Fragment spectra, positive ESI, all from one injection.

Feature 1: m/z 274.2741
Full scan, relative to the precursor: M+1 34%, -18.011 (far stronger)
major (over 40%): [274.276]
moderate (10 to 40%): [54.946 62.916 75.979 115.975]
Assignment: Tentative composition C16H36NO2+. Retention 23.5 min. CE 21.

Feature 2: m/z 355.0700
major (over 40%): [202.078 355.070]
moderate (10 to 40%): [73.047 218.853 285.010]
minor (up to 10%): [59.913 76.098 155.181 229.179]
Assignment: Reads as siloxane background ion. This scan alone may not settle the call. Retention 23.5 min. CE 21.

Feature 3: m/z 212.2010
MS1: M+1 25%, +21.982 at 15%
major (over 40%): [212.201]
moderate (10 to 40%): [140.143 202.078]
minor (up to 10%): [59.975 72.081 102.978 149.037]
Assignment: Tentative composition C13H26NO+. Retention 23.5 min. CE 21.

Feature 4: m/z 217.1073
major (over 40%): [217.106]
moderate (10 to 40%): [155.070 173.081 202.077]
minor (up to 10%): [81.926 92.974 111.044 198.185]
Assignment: Tentative composition C10H17O5+. This spectrum alone may not be enough to confirm it. Retention 23.5 min. CE 21.

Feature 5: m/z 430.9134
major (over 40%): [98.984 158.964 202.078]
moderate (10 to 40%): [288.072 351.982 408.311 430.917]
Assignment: Reads as inorganic or metal-containing ion. This scan alone may not settle the call. The spectrum may be mixed. Retention 23.5 min. CE 21.

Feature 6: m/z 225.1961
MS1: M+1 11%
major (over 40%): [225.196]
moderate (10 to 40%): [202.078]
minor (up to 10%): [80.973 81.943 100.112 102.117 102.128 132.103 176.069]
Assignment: The ion is C13H25N2O+. This scan alone may not settle the call. Retention 23.5 min. CE 21.

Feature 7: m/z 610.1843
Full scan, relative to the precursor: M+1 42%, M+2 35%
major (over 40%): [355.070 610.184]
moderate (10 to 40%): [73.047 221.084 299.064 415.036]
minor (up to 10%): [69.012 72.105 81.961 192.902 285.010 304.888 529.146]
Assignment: Reads as siloxane background ion. This scan alone may not settle the call. Retention 23.5 min. CE 21.

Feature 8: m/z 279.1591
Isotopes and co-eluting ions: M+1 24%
major (over 40%): [149.023 [C8H5O3+]]
moderate (10 to 40%): [57.070 [C4H9+] 167.034 [C8H7O4+] 223.076 251.070 279.158 [C16H23O4+ (precursor)]]
minor (up to 10%): [83.947 152.149 165.147 194.835]
Assignment: Tentatively MEHP, CCCCC(CC)COC(=O)c1ccccc1C(=O)O (C16H22O4, [M+H]+). Likely class: Benzene and substituted derivatives. Retention 23.5 min. CE 21.
Candidates for C16H22O4 [M+H]+, with the chance of each: MEHP, CCCCC(CC)COC(=O)c1ccccc1C(=O)O 0.64 | Octyl hydrogen phthalate, CCCCCCCCOC(=O)c1ccccc1C(=O)O 0.04 | none of these 0.32

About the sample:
Source: Homo sapiens; human cytomegalovirus
Instrument: Thermo Orbitrap Exploris 240
Sample: time: 72 hours post infection; treatment: HCMV infection with phosphonoacetic acid; dose: 100 ug/mL; strain: primary human foreskin fibroblasts (HFF); method: positive mode, reversed phase C18; material: cultured primary fibroblast cells
Study: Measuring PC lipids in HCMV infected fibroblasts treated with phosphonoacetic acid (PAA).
